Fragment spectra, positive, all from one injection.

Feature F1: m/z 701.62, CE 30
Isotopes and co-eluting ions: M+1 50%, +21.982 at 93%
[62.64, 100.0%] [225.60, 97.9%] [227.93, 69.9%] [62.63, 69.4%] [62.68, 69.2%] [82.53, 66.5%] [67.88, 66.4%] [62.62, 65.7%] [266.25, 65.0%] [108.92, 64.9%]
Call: Best ion formula, uncertain: C42H82N2NaO4+. This ion alone may not settle the call. Elutes at 20.6 min.

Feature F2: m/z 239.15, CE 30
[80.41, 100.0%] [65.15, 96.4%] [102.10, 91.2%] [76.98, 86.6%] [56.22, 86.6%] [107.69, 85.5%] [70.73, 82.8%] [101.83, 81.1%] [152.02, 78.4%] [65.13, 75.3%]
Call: Composition C10H23O6+; not identified further. A better scan would help confirm this. The spectrum may be mixed. Elutes at 20.6 min.

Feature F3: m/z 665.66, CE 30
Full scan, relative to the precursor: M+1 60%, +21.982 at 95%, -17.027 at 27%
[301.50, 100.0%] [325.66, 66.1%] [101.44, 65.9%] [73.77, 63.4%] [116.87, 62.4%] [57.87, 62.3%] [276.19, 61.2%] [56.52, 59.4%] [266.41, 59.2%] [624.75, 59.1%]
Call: Best ion formula, uncertain: C42H85N2O3+. A better scan would help confirm this. Elutes at 20.6 min.

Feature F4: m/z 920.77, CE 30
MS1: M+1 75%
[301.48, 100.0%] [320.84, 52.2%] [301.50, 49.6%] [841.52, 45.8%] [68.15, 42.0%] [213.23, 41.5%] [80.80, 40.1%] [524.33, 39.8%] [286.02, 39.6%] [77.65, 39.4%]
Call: Best ion formula, uncertain: C57H103NNaO6+. This ion alone may not settle the call. Elutes at 20.6 min.

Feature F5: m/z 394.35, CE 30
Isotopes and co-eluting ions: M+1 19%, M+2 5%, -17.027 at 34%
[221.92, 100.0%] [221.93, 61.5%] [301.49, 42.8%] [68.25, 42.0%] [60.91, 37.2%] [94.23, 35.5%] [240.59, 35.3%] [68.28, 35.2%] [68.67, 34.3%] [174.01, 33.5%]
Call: Composition C21H48NO5+; not identified further. A better scan would help confirm this. Elutes at 20.6 min.

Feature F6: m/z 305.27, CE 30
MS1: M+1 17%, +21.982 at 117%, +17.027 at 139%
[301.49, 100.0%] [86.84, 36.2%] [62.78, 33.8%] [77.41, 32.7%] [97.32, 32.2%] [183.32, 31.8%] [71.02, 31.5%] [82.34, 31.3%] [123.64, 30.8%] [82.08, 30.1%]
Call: Composition C17H37O4+; not identified further. A better scan would help confirm this. Elutes at 20.6 min.

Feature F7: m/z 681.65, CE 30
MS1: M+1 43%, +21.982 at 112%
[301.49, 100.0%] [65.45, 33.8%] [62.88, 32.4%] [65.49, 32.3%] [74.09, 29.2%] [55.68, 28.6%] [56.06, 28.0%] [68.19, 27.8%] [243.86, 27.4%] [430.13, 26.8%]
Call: Composition C42H85N2O4+; not identified further. A better scan would help confirm this. Elutes at 20.6 min.

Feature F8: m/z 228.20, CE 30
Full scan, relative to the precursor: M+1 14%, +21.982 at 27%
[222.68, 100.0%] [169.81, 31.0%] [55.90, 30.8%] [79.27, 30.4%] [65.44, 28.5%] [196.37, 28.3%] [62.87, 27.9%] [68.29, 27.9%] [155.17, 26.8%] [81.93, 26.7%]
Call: Composition C13H26NO2+; not identified further. A better scan would help confirm this. Elutes at 20.7 min.

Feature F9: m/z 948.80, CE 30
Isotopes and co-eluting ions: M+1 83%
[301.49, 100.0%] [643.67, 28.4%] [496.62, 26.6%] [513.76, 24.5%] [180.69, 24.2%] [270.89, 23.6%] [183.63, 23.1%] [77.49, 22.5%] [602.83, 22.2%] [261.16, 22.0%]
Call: Best ion formula, uncertain: C59H107NNaO6+. This ion alone may not settle the call. Elutes at 20.7 min.

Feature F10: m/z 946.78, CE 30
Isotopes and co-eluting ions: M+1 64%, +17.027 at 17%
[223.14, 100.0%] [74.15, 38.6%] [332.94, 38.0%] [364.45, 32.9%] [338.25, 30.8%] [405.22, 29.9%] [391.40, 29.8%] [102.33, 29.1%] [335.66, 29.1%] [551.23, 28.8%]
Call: Best ion formula, uncertain: C59H105NNaO6+. This ion alone may not settle the call. Elutes at 20.7 min.

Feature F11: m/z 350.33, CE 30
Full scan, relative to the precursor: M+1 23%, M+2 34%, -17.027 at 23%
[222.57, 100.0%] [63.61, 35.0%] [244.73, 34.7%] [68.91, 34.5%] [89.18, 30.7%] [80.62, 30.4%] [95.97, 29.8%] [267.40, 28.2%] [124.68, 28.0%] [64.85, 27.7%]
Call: Best ion formula, uncertain: C19H44NO4+. A better scan would help confirm this. Elutes at 20.7 min.

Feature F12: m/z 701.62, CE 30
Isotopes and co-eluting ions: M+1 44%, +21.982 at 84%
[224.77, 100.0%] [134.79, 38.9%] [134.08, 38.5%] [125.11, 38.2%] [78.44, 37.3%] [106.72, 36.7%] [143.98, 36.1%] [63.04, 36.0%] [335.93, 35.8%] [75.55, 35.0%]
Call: Composition C42H82N2NaO4+; not identified further. This ion alone may not settle the call. Elutes at 20.7 min.

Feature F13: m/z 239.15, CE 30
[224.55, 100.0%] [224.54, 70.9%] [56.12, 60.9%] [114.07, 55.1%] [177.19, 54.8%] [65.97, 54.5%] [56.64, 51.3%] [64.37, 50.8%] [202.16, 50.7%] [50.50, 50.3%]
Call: Composition C10H23O6+; not identified further. A better scan would help confirm this. The spectrum may be mixed. Elutes at 20.7 min.

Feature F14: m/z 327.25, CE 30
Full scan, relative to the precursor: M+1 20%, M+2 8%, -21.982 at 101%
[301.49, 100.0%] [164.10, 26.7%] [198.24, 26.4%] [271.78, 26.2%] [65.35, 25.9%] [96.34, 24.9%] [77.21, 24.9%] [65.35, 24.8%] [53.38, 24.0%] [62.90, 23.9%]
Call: Composition C17H36NaO4+; not identified further. This ion alone may not settle the call. Elutes at 20.7 min.

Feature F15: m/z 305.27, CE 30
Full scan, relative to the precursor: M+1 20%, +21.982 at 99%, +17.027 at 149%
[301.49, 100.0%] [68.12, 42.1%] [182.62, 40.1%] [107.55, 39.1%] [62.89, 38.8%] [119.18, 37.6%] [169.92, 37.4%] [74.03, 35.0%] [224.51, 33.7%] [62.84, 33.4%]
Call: Composition C17H37O4+; not identified further. A better scan would help confirm this. Elutes at 20.7 min.

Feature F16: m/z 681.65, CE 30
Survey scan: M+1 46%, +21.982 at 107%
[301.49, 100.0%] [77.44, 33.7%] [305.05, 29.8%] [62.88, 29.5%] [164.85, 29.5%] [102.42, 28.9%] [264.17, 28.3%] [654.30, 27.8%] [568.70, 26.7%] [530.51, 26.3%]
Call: Composition C42H85N2O4+; not identified further. A better scan would help confirm this. Elutes at 20.7 min.

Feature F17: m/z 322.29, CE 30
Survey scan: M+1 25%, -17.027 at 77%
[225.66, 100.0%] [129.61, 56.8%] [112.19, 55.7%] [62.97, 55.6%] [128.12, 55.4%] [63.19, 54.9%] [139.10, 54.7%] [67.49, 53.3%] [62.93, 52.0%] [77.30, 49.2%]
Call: Composition C17H40NO4+; not identified further. A better scan would help confirm this. Elutes at 20.7 min.

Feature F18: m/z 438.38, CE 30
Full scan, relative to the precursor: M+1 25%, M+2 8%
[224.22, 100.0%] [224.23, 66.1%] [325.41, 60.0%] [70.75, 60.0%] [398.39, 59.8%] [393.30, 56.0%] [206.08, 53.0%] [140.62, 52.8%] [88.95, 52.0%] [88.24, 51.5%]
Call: Composition C23H52NO6+; not identified further. A better scan would help confirm this. Elutes at 20.7 min.

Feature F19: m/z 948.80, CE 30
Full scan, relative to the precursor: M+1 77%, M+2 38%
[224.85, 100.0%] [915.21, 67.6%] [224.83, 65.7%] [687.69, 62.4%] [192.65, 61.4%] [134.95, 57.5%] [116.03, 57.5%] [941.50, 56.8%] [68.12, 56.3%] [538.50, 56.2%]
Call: Composition C59H107NNaO6+; not identified further. This ion alone may not settle the call. Elutes at 20.7 min.

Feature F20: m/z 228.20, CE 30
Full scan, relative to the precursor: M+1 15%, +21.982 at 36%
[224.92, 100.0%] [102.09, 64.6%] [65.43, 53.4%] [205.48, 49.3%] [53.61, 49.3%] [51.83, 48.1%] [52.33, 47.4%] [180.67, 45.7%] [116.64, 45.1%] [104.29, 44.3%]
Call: Composition C13H26NO2+; not identified further. A better scan would help confirm this. Elutes at 20.7 min.

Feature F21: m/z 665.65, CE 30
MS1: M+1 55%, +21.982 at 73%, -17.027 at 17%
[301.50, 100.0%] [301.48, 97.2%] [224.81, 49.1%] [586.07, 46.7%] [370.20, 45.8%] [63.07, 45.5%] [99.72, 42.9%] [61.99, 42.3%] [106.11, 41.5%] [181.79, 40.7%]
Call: Best ion formula, uncertain: C42H85N2O3+. A better scan would help confirm this. Elutes at 20.8 min.

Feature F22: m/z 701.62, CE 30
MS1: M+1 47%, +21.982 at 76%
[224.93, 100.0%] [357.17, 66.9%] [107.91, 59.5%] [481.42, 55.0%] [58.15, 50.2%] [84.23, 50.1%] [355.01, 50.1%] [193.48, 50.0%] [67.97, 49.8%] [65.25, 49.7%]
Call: Composition C42H82N2NaO4+; not identified further. This ion alone may not settle the call. Elutes at 20.8 min.

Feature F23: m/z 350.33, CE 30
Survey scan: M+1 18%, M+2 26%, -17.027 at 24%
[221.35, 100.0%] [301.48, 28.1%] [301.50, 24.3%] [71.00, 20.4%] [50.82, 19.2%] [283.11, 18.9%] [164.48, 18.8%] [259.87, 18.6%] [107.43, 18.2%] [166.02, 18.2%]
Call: Composition C19H44NO4+; not identified further. A better scan would help confirm this. Elutes at 20.8 min.

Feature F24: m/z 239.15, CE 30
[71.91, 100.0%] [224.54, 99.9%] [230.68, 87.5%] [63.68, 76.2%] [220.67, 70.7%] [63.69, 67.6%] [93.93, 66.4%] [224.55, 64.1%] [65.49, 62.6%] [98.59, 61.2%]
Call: Composition C10H23O6+; not identified further. A better scan would help confirm this. The spectrum may be mixed. Elutes at 20.8 min.

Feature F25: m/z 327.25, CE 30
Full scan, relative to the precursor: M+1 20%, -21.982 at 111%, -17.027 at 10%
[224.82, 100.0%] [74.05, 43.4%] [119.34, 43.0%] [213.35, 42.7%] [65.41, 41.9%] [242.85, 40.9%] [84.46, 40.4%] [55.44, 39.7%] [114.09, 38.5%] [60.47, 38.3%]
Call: Composition C17H36NaO4+; not identified further. This ion alone may not settle the call. Elutes at 20.8 min.

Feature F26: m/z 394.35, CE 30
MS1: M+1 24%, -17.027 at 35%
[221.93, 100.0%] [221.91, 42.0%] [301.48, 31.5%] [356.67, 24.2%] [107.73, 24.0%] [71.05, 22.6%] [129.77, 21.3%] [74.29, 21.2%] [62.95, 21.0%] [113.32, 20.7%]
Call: Composition C21H48NO5+; not identified further. A better scan would help confirm this. Elutes at 20.8 min.

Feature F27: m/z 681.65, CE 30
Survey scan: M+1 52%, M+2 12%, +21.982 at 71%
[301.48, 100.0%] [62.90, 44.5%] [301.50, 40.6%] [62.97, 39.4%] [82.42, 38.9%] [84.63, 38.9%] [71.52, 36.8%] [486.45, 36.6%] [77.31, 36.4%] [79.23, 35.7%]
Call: Composition C42H85N2O4+; not identified further. A better scan would help confirm this. Elutes at 20.8 min.

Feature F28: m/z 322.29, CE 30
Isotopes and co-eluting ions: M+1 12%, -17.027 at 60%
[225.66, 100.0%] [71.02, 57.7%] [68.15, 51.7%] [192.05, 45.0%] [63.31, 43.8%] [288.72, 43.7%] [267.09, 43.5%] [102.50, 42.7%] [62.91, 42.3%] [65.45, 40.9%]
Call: Composition C17H40NO4+; not identified further. A better scan would help confirm this. Elutes at 20.8 min.

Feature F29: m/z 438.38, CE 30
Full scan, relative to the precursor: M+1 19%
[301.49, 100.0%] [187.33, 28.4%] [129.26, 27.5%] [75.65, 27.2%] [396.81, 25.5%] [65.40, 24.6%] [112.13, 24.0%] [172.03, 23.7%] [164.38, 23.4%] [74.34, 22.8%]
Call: Composition C23H52NO6+; not identified further. A better scan would help confirm this. Elutes at 20.8 min.

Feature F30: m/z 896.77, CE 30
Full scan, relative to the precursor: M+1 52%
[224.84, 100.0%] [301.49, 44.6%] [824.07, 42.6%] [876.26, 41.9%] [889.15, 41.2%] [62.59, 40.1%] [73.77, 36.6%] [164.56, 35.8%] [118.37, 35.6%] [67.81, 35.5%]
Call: Best ion formula, uncertain: C55H103NNaO6+. This ion alone may not settle the call. Elutes at 20.8 min.

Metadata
Acquired on: Thermo Q Exactive HF-X Orbitrap
Study design: Lipidomics of plasma lipoprotein fractions separated by size exclusion chromatography from transgenic mice carrying human PNPLA3 I148M or wild-type PNPLA3. The aim is to compare triglyceride abundance across VLDL fractions to assess VLDL secretion differences.
This injection: run type: pooled QC; method: reversed phase C30, polarity switching; sec fraction: QC Pool; material: Blood (plasma); chromatography: Reversed phase; Thermo Accucore C30 (150 x 2.1 mm, 2.6 µm)
Title: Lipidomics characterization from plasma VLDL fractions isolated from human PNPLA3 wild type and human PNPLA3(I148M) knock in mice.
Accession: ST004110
